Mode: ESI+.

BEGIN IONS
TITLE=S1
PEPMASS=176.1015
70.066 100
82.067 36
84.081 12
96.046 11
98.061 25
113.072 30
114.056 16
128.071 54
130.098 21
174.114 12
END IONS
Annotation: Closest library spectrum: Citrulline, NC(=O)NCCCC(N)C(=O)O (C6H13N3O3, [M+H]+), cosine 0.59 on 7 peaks; too weak to name it. Elutes at 0.3 min.

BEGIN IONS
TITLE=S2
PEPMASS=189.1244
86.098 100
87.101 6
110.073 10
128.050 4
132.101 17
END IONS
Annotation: [M+H]+ of C8H16N2O3; a weak lead is Gly-Leu, CC(C)CC(NC(=O)CN)C(=O)O or something close to it. Likely class: Carboxylic acids and derivatives. Elutes at 0.6 min.
Assigned peaks: 86.098 C5H12N+
Structure candidates for C8H16N2O3 [M+H]+, most likely first: Gly-Leu, CC(C)CC(NC(=O)CN)C(=O)O, p=0.49 | Gly-Ile, CCC(C)C(NC(=O)CN)C(=O)O, p=0.03 | not listed, p=0.48

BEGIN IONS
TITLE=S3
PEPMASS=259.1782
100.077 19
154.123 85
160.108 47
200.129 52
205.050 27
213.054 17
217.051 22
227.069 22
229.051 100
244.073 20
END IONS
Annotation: Likely formula C11H22N4O3 ([M+H]+, ion C11H23N4O3+). Some main peaks are unassigned, so the spectrum may be mixed. Elutes at 1.0 min.

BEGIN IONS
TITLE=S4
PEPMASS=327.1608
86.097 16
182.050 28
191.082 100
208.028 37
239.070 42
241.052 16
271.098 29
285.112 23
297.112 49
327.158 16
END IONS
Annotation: Losses from the precursor: C4H8 to 271.098. Fragments with one fitting formula: 86.097 C5H12N+. Elutes at 2.8 min.

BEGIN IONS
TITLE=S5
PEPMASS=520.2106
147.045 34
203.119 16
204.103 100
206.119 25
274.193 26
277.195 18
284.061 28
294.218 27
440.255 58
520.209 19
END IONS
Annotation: Losses from the precursor: SO3 to 440.255. Elutes at 3.2 min.

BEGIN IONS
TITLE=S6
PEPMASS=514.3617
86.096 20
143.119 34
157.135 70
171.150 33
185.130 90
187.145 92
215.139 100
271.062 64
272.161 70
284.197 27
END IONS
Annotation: Likely formula C25H47N5O6 ([M+H]+, ion C25H48N5O6+). A better scan would help confirm this. Elutes at 3.7 min.
Assigned peaks: 86.096 C5H12N+ | 143.119 C7H15N2O+ | 157.135 C8H17N2O+ | 171.150 C9H19N2O+ | 185.130 C9H17N2O2+ | 187.145 C9H19N2O2+ | 272.161 C12H22N3O4+

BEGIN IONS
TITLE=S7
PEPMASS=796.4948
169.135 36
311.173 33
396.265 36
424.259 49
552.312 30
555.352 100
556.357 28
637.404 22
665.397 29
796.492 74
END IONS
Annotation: Unknown. Elutes at 4.0 min.

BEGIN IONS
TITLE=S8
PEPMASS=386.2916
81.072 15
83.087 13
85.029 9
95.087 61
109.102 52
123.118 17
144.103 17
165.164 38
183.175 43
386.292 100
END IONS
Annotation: Likely formula C21H39NO5 ([M+H]+, ion C21H40NO5+). Elutes at 5.3 min.
Assigned peaks: 83.087 C6H11+ | 85.029 C4H5O2+ | 95.087 C7H11+ | 109.102 C8H13+ | 123.118 C9H15+ | 144.103 C7H14NO2+ | 165.164 C12H21+ | 183.175 C12H23O+ | 386.292 C21H40NO5+ (precursor)

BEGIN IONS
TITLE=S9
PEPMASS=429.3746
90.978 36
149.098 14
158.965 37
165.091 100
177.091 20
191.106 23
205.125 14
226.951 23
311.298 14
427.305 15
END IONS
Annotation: Likely formula C29H48O2 ([M+H]+, ion C29H49O2+). Likely class: Prenol lipids. Elutes at 9.9 min.
Assigned peaks: 149.098 C10H13O+ | 165.091 C10H13O2+ | 177.091 C11H13O2+ | 191.106 C12H15O2+ | 205.125 C13H17O2+ | 311.298 C20H39O2+
Structure candidates, most likely first: Cc1c(C)c2c(c(C)c1O)CCC(C)(C=CCC(C)CCCC(C)CCCC(C)C)O2 as [M+H]+, p=0.13 | Cc1c(C)c2c(c(C)c1O)CCC(C)(CCCC(C)CCCC(C)CCCC(C)(C)O)O2 as [M+H-H2O]+, p=0.07 | 13-hydroxy-alpha-tocopherol, Cc1c(C)c2c(c(C)c1O)CCC(C)(CCCC(C)CCCC(C)CCCC(C)CO)O2 as [M+H-H2O]+, p=0.04 | not listed, p=0.76

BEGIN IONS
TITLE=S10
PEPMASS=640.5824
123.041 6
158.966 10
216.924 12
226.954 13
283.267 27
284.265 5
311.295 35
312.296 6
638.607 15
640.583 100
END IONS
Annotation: Composition C39H78NO5+; not identified further. A better scan would help confirm this. Elutes at 11.3 min.

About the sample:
Organism: Mus musculus
Mass spectrometer: maXis
Sex: male
Time: day 11
Extract: 50% methanol
Health: unhealthy (Salmonella infected)
Treatment: Salmonella infection
Method: C18 reverse phase, positive ESI, Bruker maXis Impact
Material: feces
Data set: SEED - Mouse Fecal Samples
